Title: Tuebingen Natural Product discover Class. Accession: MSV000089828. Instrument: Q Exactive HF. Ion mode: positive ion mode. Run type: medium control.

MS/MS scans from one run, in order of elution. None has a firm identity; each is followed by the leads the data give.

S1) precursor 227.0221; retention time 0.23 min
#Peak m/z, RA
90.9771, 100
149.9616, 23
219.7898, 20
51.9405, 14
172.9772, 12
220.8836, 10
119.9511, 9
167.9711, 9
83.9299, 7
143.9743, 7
Reads as inorganic or metal-containing ion.

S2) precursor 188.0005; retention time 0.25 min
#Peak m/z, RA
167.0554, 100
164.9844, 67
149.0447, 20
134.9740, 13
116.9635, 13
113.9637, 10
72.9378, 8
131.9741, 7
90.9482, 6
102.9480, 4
Reads as siloxane background ion.

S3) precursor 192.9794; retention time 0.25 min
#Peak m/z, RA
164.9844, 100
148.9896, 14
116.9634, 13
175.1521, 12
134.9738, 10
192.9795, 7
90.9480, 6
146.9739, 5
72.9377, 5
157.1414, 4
Reads as inorganic or metal-containing ion.

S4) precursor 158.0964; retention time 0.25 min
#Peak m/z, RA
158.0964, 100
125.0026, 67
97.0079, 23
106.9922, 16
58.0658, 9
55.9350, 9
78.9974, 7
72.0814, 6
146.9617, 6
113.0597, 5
No annotation.

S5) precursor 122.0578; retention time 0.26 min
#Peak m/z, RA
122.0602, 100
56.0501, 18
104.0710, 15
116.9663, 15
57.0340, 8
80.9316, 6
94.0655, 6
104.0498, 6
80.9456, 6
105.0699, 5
Fragments with one fitting formula: 57.0340 C3H5O+.

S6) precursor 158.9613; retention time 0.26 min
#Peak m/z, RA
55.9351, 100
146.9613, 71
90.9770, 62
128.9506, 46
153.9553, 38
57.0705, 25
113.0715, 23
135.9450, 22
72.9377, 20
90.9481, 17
Reads as inorganic or metal-containing ion.

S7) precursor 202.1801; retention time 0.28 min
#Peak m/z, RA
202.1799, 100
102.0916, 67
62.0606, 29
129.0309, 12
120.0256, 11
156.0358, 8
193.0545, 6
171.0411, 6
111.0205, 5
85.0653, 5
[M+H]+ of C11H23NO2; probably 4-Hydroxy-1-(2-hydroxyethyl)-2,2,6,6-tetramethylpiperidine, CC1(C)CC(O)CC(C)(C)N1CCO or a near isomer.
Chance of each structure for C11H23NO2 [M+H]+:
  4-Hydroxy-1-(2-hydroxyethyl)-2,2,6,6-tetramethylpiperidine, CC1(C)CC(O)CC(C)(C)N1CCO 0.47
  other 0.53
Peaks:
  62.0606 = C2H8NO+
  85.0653 = C5H9O+
  102.0916 = C5H12NO+
  202.1799 = precursor

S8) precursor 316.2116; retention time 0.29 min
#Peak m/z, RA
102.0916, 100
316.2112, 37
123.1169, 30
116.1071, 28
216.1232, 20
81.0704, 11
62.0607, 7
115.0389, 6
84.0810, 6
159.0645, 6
[M+H]+ of C16H29NO5; a weak lead is COC(=O)CCC(=O)OCCN1C(C)(C)CC(O)CC1(C)C or something close to it.
Chance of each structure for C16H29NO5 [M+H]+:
  COC(=O)CCC(=O)OCCN1C(C)(C)CC(O)CC1(C)C 0.32
  C=C(CC(=O)OC)OOCCN1C(C)(C)CC(O)CC1(C)C 0.06
  COC(=O)CCC(=O)OCCN1C(C)(C)CCC(O)C1(C)C 0.05
  COC(=O)CCC(=O)OC1CC(C)(C)N(CCO)C(C)(C)C1 (in silico) 0.03
  other 0.54
Peaks:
  62.0607 = C2H8NO+
  81.0704 = C6H9+
  84.0810 = C5H10N+
  102.0916 = C5H12NO+
  115.0389 = C5H7O3+
  116.1071 = C6H14NO+
  123.1169 = C9H15+
  159.0645 = C7H11O4+
  216.1232 = C10H18NO4+
  316.2112 = precursor

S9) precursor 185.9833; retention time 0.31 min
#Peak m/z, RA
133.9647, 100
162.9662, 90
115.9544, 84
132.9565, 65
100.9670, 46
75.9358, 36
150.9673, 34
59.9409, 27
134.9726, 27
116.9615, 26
Reads as inorganic or metal-containing ion.

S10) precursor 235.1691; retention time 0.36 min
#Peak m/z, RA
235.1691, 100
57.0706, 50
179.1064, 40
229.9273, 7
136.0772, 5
Likely formula C15H22O2 ([M+H]+, ion C15H23O2+).
Chance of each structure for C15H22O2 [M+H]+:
  3,5-Ditert-butyl-4-hydroxybenzaldehyde, CC(C)(C)c1cc(C=O)cc(C(C)(C)C)c1O 0.44
  3,5-Di-tert-butylsalicylaldehyde, CC(C)(C)c1cc(C=O)c(O)c(C(C)(C)C)c1 0.08
  other 0.48
Peaks:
  57.0706 = C4H9+
  179.1064 = C11H15O2+ (C4H8 lost)
  235.1691 = precursor

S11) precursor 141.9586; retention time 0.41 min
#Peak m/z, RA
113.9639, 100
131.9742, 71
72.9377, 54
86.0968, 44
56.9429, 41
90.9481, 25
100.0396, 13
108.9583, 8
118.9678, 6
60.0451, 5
Reads as inorganic or metal-containing ion.

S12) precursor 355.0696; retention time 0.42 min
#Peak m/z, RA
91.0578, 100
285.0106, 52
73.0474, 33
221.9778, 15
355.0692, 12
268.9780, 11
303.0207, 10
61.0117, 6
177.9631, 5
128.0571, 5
Reads as siloxane background ion.

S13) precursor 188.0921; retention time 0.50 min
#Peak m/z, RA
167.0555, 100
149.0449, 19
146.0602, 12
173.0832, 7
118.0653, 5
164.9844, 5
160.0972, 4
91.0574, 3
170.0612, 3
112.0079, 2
Reads as siloxane background ion.

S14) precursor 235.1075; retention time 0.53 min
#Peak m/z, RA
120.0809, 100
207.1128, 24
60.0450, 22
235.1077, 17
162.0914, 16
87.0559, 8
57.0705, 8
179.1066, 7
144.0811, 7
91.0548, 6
[M+H]+ of C12H14N2O3; a weak lead is CYCLO(-PHE-SER), O=C1NC(Cc2ccccc2)C(=O)NC1CO or something close to it. Likely class: Carboxylic acids and derivatives.
Chance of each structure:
  CYCLO(-PHE-SER), O=C1NC(Cc2ccccc2)C(=O)NC1CO as [M+H]+ 0.62
  Ser-phe, NC(CO)C(=O)NC(Cc1ccccc1)C(=O)O as [M+H-H2O]+ 0.06
  other 0.32
Peaks:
  57.0705 = C4H9+
  60.0450 = C2H6NO+
  87.0559 = C3H7N2O+
  91.0548 = C7H7+
  120.0809 = C8H10N+
  144.0811 = C10H10N+ (C2H5NO3 lost)
  162.0914 = C10H12NO+ (C2H3NO2 lost)
  179.1066 = C11H15O2+ (CN2O lost)
  207.1128 = C11H15N2O2+ (CO lost)
  235.1077 = precursor

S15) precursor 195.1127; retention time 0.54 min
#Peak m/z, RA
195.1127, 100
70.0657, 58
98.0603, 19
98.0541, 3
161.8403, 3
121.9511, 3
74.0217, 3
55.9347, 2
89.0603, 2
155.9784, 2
[M+H]+ of C10H14N2O2; a weak lead is O=C1C2CCCN2C(=O)C2CCCN12 or something close to it. Likely class: Carboxylic acids and derivatives.
Chance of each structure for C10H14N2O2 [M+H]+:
  O=C1C2CCCN2C(=O)C2CCCN12 0.60
  C=CCC1NC(=O)C2CCCN2C1=O 0.04
  other 0.36
Peaks:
  70.0657 = C4H8N+
  98.0603 = C5H8NO+ (C5H7NO lost)
  195.1127 = precursor
